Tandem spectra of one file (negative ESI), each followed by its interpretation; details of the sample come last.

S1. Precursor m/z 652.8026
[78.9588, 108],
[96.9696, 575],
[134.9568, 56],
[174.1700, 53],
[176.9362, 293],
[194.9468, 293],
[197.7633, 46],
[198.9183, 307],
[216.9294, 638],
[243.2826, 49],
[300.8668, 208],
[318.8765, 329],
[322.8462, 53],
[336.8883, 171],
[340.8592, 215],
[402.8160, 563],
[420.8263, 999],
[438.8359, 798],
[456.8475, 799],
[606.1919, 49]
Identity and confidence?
Likely inorganic or metal-containing ion.

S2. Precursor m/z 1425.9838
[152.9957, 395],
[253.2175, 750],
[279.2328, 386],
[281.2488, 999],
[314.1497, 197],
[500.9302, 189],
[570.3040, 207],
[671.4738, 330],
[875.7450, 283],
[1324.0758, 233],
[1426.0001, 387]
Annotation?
Best ion formula, uncertain: C79H143O17P2-.
Assigned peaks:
281.2488 = C18H33O2-
279.2328 = C18H31O2-
253.2175 = C16H29O2-
152.9957 = C3H6O5P-

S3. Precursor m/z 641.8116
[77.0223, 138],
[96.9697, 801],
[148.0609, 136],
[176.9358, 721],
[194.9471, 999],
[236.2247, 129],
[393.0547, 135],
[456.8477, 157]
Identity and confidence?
Likely inorganic or metal-containing ion.

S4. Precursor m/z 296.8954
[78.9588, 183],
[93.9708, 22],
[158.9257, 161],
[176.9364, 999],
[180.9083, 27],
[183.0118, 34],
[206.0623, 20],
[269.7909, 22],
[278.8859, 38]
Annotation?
Likely inorganic or metal-containing ion.

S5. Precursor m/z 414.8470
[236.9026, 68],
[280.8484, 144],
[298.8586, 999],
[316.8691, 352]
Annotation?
Likely inorganic or metal-containing ion.

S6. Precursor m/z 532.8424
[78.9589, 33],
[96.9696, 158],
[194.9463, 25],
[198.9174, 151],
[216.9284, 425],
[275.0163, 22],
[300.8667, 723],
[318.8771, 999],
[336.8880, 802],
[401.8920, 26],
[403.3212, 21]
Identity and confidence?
Likely inorganic or metal-containing ion.

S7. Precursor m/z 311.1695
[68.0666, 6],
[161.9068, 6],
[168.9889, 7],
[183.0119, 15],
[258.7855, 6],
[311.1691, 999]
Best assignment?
Best ion formula, uncertain: C17H27O3S-.

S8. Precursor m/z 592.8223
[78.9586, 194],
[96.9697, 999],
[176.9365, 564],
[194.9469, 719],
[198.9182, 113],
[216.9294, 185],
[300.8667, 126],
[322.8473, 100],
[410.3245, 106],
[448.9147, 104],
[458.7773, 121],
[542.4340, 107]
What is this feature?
Likely inorganic or metal-containing ion.

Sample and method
Species: Homo sapiens
Instrument: Thermo Q Exactive Orbitrap
Study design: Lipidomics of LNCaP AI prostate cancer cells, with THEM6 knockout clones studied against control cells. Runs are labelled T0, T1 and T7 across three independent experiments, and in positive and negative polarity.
Sample: extract: butanol-methanol (1:1); strain: LNCaP AI; method: negative polarity, reversed-phase C18; material: LNCaP AI cells; chromatography: Reversed phase; Acquity CSH C18 (100 x 2.1mm, 1.7um)
Study: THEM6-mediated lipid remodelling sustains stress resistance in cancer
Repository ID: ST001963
